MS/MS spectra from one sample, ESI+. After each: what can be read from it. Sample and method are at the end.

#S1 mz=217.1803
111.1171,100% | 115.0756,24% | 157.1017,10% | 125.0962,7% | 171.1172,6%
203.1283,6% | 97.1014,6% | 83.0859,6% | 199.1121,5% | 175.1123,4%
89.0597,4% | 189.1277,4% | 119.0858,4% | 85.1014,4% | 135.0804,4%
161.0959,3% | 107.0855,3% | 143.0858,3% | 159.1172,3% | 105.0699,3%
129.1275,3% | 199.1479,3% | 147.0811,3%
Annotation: Fragments with one fitting formula: 115.0756 C6H11O2+, 111.1171 C8H15+, 97.1014 C7H13+, 83.0859 C6H11+. No confident formula. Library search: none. RT 9.7 min.

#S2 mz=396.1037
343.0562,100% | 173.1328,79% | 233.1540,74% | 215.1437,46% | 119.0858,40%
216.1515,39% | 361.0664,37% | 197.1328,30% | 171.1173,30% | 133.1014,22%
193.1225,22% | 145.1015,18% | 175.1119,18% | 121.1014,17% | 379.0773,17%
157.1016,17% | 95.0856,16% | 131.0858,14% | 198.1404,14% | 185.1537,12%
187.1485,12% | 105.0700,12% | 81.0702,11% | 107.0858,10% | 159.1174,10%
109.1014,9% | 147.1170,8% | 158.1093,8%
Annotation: Fragments with one fitting formula: 173.1328 C13H17+, 171.1173 C13H15+, 159.1174 C12H15+, 157.1016 C12H13+, 147.1170 C11H15+, 145.1015 C11H13+, 133.1014 C10H13+, 131.0858 C10H11+, 121.1014 C9H13+, 119.0858 C9H11+, 109.1014 C8H13+, 107.0858 C8H11+, 105.0700 C8H9+, 95.0856 C7H11+, 81.0702 C6H9+. No confident formula. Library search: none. RT 9.7 min.

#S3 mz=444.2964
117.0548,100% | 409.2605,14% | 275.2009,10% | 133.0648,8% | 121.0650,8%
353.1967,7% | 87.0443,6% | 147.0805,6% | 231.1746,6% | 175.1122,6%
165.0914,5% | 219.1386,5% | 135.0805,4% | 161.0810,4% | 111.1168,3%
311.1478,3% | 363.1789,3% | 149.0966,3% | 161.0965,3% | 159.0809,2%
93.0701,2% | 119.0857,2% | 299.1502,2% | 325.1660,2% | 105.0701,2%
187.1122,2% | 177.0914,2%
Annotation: Fragments with one fitting formula: 121.0650 C8H9O+, 117.0548 C5H9O3+, 87.0443 C4H7O2+. No confident formula. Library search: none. RT 9.7 min.

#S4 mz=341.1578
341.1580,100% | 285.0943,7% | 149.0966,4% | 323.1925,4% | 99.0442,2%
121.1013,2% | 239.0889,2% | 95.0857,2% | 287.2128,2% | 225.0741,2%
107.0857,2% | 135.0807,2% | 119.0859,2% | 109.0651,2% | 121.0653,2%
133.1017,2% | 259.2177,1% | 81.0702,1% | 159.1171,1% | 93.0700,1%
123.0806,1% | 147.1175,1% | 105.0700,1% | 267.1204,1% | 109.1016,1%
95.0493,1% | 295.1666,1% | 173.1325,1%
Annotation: Fragments with one fitting formula: 173.1325 C13H17+, 159.1171 C12H15+, 149.0966 C10H13O+, 147.1175 C11H15+, 135.0807 C9H11O+, 133.1017 C10H13+, 123.0806 C8H11O+, 121.1013 C9H13+, 121.0653 C8H9O+, 119.0859 C9H11+, 109.1016 C8H13+, 109.0651 C7H9O+, 107.0857 C8H11+, 105.0700 C8H9+, 99.0442 C5H7O2+, 95.0857 C7H11+, 95.0493 C6H7O+, 93.0700 C7H9+, 81.0702 C6H9+. No confident formula. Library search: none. RT 9.8 min.

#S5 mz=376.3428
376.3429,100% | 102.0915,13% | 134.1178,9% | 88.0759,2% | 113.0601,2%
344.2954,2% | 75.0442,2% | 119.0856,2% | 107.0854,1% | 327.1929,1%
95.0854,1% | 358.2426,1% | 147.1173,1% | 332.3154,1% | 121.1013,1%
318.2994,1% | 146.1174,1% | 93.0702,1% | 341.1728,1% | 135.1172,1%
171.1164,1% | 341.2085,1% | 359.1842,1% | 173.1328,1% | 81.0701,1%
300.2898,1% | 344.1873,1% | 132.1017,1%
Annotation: Fragments with one fitting formula: 173.1328 C13H17+, 147.1173 C11H15+, 146.1174 C7H16NO2+, 135.1172 C10H15+, 134.1178 C6H16NO2+, 132.1017 C6H14NO2+, 121.1013 C9H13+, 119.0856 C9H11+, 113.0601 C6H9O2+, 107.0854 C8H11+, 102.0915 C5H12NO+, 95.0854 C7H11+, 93.0702 C7H9+, 88.0759 C4H10NO+, 81.0701 C6H9+, 75.0442 C3H7O2+. No confident formula. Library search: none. RT 9.8 min.

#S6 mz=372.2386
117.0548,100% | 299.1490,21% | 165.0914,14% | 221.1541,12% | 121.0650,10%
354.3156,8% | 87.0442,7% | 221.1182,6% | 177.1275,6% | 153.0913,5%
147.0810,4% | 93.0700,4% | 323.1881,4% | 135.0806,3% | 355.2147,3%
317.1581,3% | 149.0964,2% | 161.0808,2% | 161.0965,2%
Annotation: Fragments with one fitting formula: 165.0914 C10H13O2+, 121.0650 C8H9O+, 117.0548 C5H9O3+, 87.0442 C4H7O2+. No confident formula. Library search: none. RT 10.0 min.

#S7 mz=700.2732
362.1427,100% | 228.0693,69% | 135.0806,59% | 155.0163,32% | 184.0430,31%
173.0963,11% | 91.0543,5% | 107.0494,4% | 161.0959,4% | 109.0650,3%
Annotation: Fragments with one fitting formula: 135.0806 C9H11O+. No confident formula. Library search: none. RT 10.1 min.

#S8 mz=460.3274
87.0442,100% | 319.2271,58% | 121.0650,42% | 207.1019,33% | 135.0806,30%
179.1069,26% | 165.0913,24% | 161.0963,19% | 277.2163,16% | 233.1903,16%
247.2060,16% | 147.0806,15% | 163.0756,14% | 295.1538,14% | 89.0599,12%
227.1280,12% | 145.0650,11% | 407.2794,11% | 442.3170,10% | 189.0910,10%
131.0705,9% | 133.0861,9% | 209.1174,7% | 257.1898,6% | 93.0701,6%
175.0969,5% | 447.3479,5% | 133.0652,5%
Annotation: Fragments with one fitting formula: 165.0913 C10H13O2+, 135.0806 C9H11O+, 133.0861 C6H13O3+, 131.0705 C6H11O3+, 121.0650 C8H9O+, 93.0701 C7H9+, 89.0599 C4H9O2+, 87.0442 C4H7O2+. No confident formula. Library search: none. RT 10.1 min.

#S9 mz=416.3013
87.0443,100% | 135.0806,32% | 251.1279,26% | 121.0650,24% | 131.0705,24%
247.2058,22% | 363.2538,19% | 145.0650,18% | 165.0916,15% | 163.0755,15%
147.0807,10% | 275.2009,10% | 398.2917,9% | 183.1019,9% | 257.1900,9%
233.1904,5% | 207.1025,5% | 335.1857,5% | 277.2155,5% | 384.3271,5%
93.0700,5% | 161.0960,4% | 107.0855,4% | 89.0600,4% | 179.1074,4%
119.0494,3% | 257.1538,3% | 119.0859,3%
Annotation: Fragments with one fitting formula: 165.0916 C10H13O2+, 135.0806 C9H11O+, 131.0705 C6H11O3+, 121.0650 C8H9O+, 87.0443 C4H7O2+. No confident formula. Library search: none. RT 10.1 min.

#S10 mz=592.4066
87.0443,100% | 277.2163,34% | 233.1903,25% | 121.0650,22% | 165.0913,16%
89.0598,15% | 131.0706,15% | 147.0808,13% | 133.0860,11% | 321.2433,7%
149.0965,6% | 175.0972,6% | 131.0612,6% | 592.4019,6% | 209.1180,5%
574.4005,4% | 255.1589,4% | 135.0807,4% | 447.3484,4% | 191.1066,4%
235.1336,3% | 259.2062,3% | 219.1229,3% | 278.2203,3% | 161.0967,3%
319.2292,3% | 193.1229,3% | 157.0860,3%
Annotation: Fragments with one fitting formula: 149.0965 C10H13O+, 133.0860 C6H13O3+, 131.0706 C6H11O3+, 121.0650 C8H9O+, 89.0598 C4H9O2+, 87.0443 C4H7O2+. Commonly read as 89.0598 (polyethylene glycol unit), though other structures fit. No confident formula. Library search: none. RT 10.2 min.

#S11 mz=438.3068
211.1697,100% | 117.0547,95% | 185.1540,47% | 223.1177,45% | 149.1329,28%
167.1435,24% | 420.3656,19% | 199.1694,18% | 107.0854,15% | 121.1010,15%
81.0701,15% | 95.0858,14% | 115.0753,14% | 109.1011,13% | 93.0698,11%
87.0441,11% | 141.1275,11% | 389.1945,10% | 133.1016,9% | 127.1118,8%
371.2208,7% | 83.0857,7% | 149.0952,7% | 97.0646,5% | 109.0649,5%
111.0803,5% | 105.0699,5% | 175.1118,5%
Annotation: Fragments with one fitting formula: 167.1435 C11H19O+, 149.1329 C11H17+, 141.1275 C9H17O+, 133.1016 C10H13+, 127.1118 C8H15O+, 121.1010 C9H13+, 117.0547 C5H9O3+, 115.0753 C6H11O2+, 109.1011 C8H13+, 109.0649 C7H9O+, 107.0854 C8H11+, 97.0646 C6H9O+, 95.0858 C7H11+, 93.0698 C7H9+, 87.0441 C4H7O2+, 83.0857 C6H11+, 81.0701 C6H9+. No confident formula. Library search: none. RT 10.2 min.

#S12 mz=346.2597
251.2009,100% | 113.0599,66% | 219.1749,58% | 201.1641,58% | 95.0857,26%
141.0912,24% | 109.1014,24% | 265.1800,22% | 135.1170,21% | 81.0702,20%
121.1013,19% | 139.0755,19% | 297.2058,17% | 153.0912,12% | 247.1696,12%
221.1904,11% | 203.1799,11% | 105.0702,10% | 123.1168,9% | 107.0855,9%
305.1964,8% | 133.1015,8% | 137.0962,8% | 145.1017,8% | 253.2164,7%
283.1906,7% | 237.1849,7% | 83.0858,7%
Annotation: Fragments with one fitting formula: 145.1017 C11H13+, 141.0912 C8H13O2+, 137.0962 C9H13O+, 135.1170 C10H15+, 133.1015 C10H13+, 123.1168 C9H15+, 121.1013 C9H13+, 113.0599 C6H9O2+, 109.1014 C8H13+, 107.0855 C8H11+, 105.0702 C8H9+, 95.0857 C7H11+, 83.0858 C6H11+, 81.0702 C6H9+. No confident formula. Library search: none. RT 10.3 min.

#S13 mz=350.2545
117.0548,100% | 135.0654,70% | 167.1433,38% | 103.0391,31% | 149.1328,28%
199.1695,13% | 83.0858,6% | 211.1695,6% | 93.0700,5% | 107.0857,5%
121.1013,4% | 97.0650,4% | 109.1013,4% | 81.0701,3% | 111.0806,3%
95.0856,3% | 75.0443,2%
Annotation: Fragments with one fitting formula: 149.1328 C11H17+, 135.0654 C5H11O4+, 117.0548 C5H9O3+, 103.0391 C4H7O3+, 83.0858 C6H11+. No confident formula. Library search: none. RT 10.3 min.

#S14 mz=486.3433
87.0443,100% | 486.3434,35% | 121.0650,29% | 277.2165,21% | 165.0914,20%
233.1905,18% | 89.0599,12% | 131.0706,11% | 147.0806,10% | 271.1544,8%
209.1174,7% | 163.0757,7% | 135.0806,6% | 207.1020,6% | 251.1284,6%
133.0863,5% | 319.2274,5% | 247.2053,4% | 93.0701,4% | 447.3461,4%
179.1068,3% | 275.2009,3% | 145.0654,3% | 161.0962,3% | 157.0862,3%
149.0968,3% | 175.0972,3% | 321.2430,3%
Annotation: Fragments with one fitting formula: 165.0914 C10H13O2+, 135.0806 C9H11O+, 133.0863 C6H13O3+, 131.0706 C6H11O3+, 121.0650 C8H9O+, 89.0599 C4H9O2+, 87.0443 C4H7O2+. No confident formula. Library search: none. RT 10.3 min.

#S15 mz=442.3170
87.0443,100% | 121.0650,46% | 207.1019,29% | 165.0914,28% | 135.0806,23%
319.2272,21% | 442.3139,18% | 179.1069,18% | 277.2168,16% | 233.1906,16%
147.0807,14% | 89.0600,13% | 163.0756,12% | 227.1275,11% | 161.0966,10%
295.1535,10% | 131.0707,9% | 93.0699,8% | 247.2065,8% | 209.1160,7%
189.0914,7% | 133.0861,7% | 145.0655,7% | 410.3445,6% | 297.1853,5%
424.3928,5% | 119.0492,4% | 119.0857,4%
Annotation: Fragments with one fitting formula: 165.0914 C10H13O2+, 135.0806 C9H11O+, 133.0861 C6H13O3+, 131.0707 C6H11O3+, 121.0650 C8H9O+, 93.0699 C7H9+, 89.0600 C4H9O2+, 87.0443 C4H7O2+. No confident formula. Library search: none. RT 10.3 min.

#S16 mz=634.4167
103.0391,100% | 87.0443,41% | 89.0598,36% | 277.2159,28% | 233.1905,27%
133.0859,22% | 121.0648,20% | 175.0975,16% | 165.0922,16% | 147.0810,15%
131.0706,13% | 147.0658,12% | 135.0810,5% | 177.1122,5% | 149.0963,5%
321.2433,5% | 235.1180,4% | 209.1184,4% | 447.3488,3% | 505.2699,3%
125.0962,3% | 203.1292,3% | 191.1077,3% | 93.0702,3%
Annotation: Fragments with one fitting formula: 147.0658 C6H11O4+, 135.0810 C9H11O+, 133.0859 C6H13O3+, 131.0706 C6H11O3+, 121.0648 C8H9O+, 103.0391 C4H7O3+, 89.0598 C4H9O2+, 87.0443 C4H7O2+. Commonly read as 133.0859 (polyethylene glycol unit), 89.0598 (polyethylene glycol unit), though other structures fit. No confident formula. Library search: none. RT 10.4 min.

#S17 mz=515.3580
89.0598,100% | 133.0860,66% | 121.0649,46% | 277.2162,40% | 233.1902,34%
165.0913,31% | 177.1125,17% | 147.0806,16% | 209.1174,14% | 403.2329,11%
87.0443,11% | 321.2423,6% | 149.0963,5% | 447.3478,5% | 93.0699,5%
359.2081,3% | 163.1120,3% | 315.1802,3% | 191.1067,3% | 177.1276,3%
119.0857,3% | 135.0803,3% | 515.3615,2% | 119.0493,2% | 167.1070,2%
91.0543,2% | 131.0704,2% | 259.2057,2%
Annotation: Fragments with one fitting formula: 165.0913 C10H13O2+, 149.0963 C10H13O+, 133.0860 C6H13O3+, 121.0649 C8H9O+, 93.0699 C7H9+, 89.0598 C4H9O2+, 87.0443 C4H7O2+. Commonly read as 133.0860 (polyethylene glycol unit), 89.0598 (polyethylene glycol unit), though other structures fit. No confident formula. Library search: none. RT 10.4 min.

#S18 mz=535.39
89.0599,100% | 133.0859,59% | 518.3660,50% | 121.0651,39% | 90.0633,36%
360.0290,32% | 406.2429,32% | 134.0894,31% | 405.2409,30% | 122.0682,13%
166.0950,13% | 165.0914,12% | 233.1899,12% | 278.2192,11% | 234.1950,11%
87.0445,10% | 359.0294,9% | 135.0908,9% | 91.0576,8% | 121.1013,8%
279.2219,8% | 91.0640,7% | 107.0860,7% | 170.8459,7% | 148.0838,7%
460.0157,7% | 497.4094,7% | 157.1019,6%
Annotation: Fragments with one fitting formula: 165.0914 C10H13O2+, 157.1019 C12H13+, 133.0859 C6H13O3+, 121.1013 C9H13+, 121.0651 C8H9O+, 107.0860 C8H11+, 89.0599 C4H9O2+, 87.0445 C4H7O2+. Commonly read as 133.0859 (polyethylene glycol unit), 89.0599 (polyethylene glycol unit), though other structures fit. No confident formula. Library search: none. RT 10.4 min.

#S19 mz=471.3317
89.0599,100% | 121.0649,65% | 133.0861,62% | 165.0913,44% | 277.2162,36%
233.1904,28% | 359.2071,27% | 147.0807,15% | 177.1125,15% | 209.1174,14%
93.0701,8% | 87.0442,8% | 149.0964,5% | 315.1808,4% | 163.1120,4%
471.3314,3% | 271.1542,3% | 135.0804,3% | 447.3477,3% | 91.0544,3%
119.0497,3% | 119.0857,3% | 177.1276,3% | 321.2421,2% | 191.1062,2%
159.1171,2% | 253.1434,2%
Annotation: Fragments with one fitting formula: 165.0913 C10H13O2+, 133.0861 C6H13O3+, 121.0649 C8H9O+, 93.0701 C7H9+, 89.0599 C4H9O2+, 87.0442 C4H7O2+. Commonly read as 133.0861 (polyethylene glycol unit), 89.0599 (polyethylene glycol unit), though other structures fit. No confident formula. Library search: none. RT 10.4 min.

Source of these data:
Source given for the study: environmental samples
Mass spectrometer: Q Exactive
Material: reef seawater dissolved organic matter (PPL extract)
Extract: solid-phase extraction (PPL)
Setting: coral reef, Moorea
Title: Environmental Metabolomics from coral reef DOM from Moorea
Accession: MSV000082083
